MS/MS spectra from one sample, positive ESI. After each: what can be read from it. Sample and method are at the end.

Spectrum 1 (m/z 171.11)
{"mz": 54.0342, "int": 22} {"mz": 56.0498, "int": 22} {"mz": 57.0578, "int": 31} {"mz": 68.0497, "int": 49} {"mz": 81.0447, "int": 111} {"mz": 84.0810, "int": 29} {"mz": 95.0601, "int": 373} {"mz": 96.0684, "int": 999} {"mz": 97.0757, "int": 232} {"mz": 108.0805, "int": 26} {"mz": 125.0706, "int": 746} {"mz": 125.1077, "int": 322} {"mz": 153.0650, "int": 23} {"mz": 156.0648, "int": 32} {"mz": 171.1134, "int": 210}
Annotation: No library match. Formula: undetermined. Fragments with one fitting formula: 125.0706 C6H9N2O+, 97.0757 C5H9N2+, 95.0601 C5H7N2+. Elutes at 480 s.

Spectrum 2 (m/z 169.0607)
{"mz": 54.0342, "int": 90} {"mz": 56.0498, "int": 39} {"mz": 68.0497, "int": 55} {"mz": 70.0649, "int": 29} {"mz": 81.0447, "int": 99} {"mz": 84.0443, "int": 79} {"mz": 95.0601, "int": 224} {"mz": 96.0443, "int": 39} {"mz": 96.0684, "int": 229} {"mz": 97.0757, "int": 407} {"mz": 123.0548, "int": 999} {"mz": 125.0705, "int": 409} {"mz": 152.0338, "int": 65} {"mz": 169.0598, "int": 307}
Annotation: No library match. Formula: undetermined. Fragments with one fitting formula: 152.0338 C7H6NO3+, 125.0705 C6H9N2O+, 97.0757 C5H9N2+, 95.0601 C5H7N2+, 84.0443 C4H6NO+, 81.0447 C4H5N2+, 68.0497 C4H6N+, 54.0342 C3H4N+. Elutes at 482 s.

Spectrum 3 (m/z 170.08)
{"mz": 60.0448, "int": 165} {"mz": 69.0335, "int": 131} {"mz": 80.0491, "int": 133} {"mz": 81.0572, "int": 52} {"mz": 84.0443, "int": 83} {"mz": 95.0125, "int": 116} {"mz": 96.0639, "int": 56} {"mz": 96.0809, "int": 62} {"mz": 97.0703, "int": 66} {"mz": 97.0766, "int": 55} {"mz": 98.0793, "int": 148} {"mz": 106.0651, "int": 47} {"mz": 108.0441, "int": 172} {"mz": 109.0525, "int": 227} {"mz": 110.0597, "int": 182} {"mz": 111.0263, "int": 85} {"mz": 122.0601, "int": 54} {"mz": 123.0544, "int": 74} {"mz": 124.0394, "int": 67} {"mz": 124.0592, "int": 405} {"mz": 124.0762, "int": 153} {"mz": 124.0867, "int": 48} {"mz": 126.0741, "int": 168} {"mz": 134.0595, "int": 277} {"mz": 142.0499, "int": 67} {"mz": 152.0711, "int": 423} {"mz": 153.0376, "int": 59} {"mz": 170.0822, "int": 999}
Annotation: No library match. Formula: undetermined. Fragments with one fitting formula: 152.0711 C8H10NO2+, 142.0499 C6H8NO3+, 124.0867 C6H10N3+, 124.0394 C6H6NO2+, 122.0601 C7H8NO+, 110.0597 C6H8NO+, 108.0441 C6H6NO+, 106.0651 C7H8N+, 96.0809 C6H10N+, 95.0125 C5H3O2+, 84.0443 C4H6NO+, 80.0491 C5H6N+, 69.0335 C4H5O+, 60.0448 C2H6NO+. Often a marker: 84.0443 (glutamate or glutamine fragment); isomers are possible. Elutes at 482 s.

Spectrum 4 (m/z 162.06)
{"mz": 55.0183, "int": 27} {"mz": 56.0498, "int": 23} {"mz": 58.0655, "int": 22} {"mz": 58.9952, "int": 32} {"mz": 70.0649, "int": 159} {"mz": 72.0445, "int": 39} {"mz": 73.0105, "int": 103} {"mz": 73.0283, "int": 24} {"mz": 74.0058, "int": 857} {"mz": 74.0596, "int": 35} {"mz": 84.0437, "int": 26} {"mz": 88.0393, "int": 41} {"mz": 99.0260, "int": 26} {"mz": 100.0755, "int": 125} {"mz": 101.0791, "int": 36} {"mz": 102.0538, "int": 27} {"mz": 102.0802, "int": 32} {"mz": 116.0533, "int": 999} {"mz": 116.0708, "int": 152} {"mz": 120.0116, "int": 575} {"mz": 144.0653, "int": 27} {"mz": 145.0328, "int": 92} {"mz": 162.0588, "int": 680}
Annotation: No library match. Formula: undetermined. Fragments with one fitting formula: 116.0708 C5H10NO2+, 100.0755 C5H10NO+, 70.0649 C4H8N+. Often a marker: 70.0649 (proline immonium); isomers are possible. Elutes at 484 s.

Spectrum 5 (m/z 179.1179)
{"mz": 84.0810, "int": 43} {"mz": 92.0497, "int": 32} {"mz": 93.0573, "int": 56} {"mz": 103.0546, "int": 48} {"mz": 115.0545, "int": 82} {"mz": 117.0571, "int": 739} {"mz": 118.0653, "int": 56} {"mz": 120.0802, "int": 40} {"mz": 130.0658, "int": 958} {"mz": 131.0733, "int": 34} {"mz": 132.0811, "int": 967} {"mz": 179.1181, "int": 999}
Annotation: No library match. Formula: undetermined. Fragments with one fitting formula: 132.0811 C9H10N+, 118.0653 C8H8N+, 103.0546 C8H7+. Elutes at 484 s.

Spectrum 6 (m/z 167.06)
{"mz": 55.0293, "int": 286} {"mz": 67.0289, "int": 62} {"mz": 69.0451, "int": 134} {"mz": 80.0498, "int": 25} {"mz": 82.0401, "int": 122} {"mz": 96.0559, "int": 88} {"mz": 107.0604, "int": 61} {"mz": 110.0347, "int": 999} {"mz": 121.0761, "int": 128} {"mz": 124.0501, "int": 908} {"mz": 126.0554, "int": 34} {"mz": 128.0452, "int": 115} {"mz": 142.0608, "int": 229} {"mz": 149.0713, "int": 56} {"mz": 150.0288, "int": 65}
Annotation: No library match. Formula: undetermined. Elutes at 485 s.

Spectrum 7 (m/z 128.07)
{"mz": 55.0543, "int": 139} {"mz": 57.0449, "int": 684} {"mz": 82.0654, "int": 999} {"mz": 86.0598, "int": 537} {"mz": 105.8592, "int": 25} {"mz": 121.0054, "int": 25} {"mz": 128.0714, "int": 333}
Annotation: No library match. Formula: undetermined. Fragments with one fitting formula: 86.0598 C4H8NO+, 82.0654 C5H8N+, 57.0449 C2H5N2+, 55.0543 C4H7+. Elutes at 486 s.

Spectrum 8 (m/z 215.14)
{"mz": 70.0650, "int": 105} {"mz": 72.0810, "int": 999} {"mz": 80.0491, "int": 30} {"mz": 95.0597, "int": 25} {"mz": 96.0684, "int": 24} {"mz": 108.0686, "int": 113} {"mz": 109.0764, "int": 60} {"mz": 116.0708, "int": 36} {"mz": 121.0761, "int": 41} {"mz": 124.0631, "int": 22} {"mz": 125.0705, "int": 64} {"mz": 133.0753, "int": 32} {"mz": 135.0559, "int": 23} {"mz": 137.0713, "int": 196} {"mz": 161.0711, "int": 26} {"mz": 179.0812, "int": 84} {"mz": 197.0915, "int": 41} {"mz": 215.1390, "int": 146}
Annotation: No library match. Formula: undetermined. Fragments with one fitting formula: 109.0764 C6H9N2+, 72.0810 C4H10N+, 70.0650 C4H8N+. Elutes at 486 s.

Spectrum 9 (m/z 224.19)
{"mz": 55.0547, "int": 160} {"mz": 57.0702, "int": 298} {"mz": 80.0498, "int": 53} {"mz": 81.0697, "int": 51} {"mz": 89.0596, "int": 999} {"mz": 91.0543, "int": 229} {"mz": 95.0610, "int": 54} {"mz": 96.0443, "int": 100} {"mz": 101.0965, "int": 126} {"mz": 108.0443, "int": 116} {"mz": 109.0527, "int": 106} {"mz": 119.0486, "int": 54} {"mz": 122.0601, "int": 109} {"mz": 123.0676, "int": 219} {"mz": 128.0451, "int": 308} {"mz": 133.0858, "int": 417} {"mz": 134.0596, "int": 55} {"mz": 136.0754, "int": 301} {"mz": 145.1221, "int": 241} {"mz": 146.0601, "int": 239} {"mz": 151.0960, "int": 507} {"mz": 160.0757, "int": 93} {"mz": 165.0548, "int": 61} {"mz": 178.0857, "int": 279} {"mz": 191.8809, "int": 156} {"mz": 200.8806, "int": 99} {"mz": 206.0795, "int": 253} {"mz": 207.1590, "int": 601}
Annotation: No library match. Formula: undetermined. Elutes at 488 s.

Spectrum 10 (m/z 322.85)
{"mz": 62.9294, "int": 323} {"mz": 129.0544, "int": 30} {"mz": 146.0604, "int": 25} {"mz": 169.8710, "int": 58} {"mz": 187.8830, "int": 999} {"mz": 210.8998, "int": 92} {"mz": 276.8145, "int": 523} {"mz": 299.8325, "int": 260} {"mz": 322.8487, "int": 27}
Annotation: Likely inorganic or metal-containing ion. Elutes at 488 s.

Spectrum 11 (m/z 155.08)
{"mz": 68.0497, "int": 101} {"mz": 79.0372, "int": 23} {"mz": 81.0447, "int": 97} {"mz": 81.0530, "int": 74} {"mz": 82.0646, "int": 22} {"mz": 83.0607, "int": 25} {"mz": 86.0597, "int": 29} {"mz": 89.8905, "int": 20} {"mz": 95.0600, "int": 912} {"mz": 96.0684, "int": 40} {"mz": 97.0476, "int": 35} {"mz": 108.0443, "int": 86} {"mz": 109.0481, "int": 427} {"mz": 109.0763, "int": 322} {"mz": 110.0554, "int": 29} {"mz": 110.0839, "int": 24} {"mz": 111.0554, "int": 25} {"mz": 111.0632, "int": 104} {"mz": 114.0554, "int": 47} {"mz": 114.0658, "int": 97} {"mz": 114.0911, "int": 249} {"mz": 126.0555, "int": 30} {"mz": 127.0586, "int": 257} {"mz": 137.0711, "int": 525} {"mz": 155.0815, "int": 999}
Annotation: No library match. Formula: undetermined. Fragments with one fitting formula: 137.0711 C7H9N2O+, 114.0658 C4H8N3O+, 114.0554 C5H8NO2+, 109.0763 C6H9N2+, 108.0443 C6H6NO+, 95.0600 C5H7N2+, 81.0447 C4H5N2+, 68.0497 C4H6N+. Elutes at 489 s.

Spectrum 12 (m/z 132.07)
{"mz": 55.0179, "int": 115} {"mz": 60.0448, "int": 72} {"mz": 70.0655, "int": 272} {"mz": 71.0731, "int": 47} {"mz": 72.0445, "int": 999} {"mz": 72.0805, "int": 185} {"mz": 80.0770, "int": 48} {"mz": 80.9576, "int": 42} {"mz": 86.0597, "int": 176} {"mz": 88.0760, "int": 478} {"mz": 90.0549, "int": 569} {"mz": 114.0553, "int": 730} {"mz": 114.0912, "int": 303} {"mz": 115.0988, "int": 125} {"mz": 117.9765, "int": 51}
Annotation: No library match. Formula: undetermined. Fragments with one fitting formula: 72.0805 C4H10N+, 70.0655 C4H8N+. Often a marker: 70.0655 (proline immonium); isomers are possible. Elutes at 489 s.

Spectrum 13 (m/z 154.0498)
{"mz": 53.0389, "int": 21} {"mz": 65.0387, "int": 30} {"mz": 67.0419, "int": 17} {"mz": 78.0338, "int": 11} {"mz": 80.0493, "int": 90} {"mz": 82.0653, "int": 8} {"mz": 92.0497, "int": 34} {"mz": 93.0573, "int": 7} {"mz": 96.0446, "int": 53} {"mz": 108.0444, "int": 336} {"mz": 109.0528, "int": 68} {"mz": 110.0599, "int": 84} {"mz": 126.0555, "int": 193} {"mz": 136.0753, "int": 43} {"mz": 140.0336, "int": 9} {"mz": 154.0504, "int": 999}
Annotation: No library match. Formula: undetermined. Fragments with one fitting formula: 110.0599 C6H8NO+, 108.0444 C6H6NO+, 96.0446 C5H6NO+, 92.0497 C6H6N+, 80.0493 C5H6N+, 65.0387 C5H5+, 53.0389 C4H5+. Elutes at 491 s.

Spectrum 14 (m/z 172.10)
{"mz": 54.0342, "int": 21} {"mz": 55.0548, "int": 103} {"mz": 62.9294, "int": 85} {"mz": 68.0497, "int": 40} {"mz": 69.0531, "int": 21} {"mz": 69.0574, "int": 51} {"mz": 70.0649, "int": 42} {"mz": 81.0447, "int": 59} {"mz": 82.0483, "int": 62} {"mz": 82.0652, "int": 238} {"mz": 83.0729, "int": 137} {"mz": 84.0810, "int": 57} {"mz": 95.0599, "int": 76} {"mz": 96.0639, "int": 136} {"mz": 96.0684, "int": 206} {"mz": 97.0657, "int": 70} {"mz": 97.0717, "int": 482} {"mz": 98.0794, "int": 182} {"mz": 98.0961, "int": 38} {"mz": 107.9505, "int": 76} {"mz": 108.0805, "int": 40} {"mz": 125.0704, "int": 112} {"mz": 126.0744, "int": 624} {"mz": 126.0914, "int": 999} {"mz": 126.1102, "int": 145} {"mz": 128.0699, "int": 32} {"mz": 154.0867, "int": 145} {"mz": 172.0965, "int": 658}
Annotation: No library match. Formula: undetermined. Elutes at 491 s.

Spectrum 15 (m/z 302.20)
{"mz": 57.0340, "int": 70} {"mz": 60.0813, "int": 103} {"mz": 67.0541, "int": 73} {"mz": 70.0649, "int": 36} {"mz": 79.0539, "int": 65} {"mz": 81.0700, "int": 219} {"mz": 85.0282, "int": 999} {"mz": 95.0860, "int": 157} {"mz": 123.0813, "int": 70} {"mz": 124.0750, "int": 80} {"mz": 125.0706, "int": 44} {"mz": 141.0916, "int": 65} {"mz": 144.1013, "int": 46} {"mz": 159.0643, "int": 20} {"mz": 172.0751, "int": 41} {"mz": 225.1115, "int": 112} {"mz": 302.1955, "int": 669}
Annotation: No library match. Formula: undetermined. Fragments with one fitting formula: 95.0860 C7H11+, 85.0282 C4H5O2+, 81.0700 C6H9+, 79.0539 C6H7+, 67.0541 C5H7+, 57.0340 C3H5O+. Often a marker: 85.0282 (the acylcarnitine marker); isomers are possible. Elutes at 491 s.

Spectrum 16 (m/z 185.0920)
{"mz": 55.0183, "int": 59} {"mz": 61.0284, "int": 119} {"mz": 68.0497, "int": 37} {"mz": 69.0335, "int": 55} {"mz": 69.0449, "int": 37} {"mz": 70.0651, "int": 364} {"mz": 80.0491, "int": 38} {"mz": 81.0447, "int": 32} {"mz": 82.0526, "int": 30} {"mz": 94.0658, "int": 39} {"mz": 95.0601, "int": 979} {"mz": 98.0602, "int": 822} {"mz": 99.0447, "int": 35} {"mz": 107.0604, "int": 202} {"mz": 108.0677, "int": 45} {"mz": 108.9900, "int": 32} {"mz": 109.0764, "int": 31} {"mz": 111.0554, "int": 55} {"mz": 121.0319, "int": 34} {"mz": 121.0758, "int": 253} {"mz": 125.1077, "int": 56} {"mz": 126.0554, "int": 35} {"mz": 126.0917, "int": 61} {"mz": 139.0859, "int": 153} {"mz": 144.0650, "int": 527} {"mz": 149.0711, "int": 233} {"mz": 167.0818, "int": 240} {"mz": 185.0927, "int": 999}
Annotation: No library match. Formula: undetermined. Fragments with one fitting formula: 167.0818 C8H11N2O2+, 126.0917 C7H12NO+, 125.1077 C7H13N2+, 121.0758 C7H9N2+, 111.0554 C5H7N2O+, 107.0604 C6H7N2+, 98.0602 C5H8NO+, 95.0601 C5H7N2+, 70.0651 C4H8N+, 69.0335 C4H5O+, 61.0284 C2H5O2+, 55.0183 C3H3O+. Often a marker: 70.0651 (proline immonium); isomers are possible. Elutes at 491 s.

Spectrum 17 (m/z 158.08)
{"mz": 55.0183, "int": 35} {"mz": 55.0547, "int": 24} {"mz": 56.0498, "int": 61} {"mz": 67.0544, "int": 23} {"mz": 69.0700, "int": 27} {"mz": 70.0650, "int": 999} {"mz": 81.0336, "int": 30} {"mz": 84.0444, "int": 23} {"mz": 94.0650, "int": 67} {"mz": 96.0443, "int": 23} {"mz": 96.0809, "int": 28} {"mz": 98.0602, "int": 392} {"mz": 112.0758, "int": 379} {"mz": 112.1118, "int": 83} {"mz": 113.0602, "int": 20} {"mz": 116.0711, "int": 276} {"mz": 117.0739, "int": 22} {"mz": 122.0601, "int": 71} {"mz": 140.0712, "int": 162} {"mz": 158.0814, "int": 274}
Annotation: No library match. Formula: undetermined. Fragments with one fitting formula: 116.0711 C5H10NO2+, 112.0758 C6H10NO+, 98.0602 C5H8NO+, 94.0650 C6H8N+, 70.0650 C4H8N+, 56.0498 C3H6N+. Often a marker: 70.0650 (proline immonium); isomers are possible. Elutes at 493 s.

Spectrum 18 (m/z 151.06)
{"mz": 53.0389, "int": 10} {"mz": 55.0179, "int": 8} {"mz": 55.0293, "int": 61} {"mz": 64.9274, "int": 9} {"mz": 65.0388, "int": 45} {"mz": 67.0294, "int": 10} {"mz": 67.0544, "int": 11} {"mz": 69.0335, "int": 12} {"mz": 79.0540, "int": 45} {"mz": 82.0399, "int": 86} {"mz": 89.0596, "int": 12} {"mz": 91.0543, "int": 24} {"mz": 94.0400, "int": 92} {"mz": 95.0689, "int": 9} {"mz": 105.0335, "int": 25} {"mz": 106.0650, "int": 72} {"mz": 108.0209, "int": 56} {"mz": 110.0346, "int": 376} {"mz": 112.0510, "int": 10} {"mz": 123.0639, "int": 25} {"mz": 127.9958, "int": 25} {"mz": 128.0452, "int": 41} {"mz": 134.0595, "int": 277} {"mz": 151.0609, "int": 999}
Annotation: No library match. Formula: undetermined. Fragments with one fitting formula: 110.0346 C4H4N3O+, 94.0400 C4H4N3+, 82.0399 C3H4N3+, 55.0293 C2H3N2+. Elutes at 494 s.

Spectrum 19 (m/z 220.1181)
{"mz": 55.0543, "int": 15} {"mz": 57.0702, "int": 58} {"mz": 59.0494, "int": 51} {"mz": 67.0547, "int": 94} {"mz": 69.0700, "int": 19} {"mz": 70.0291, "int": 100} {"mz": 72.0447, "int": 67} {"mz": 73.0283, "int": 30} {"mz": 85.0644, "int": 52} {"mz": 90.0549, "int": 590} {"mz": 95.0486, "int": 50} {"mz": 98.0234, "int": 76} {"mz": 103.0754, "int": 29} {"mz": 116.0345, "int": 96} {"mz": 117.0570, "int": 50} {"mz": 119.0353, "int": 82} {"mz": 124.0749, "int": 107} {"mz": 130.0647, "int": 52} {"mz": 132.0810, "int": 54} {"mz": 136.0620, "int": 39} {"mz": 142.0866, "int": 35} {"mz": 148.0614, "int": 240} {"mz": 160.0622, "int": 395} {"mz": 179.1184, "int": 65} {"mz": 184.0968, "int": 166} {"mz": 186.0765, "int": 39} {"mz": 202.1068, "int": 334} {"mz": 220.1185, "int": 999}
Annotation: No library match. Formula: undetermined. Fragments with one fitting formula: 160.0622 C7H6N5+, 148.0614 C6H6N5+, 142.0866 C7H12NO2+, 136.0620 C5H6N5+, 119.0353 C5H3N4+, 116.0345 C4H6NO3+, 90.0549 C3H8NO2+, 85.0644 C5H9O+, 73.0283 C3H5O2+, 72.0447 C3H6NO+, 70.0291 C3H4NO+, 67.0547 C5H7+, 59.0494 C3H7O+, 57.0702 C4H9+. Elutes at 495 s.

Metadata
Sample origin: Homo sapiens
Instrument: Q Exactive
Preparation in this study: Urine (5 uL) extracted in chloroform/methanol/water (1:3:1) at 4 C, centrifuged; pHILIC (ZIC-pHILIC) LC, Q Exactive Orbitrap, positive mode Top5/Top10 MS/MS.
Clinical group: resistant hypertension patients
Method: pHILIC, Q Exactive, positive mode MS/MS
Extract: chloroform/methanol/water (1:3:1)
Material: urine
Smoking: Smoker
Project: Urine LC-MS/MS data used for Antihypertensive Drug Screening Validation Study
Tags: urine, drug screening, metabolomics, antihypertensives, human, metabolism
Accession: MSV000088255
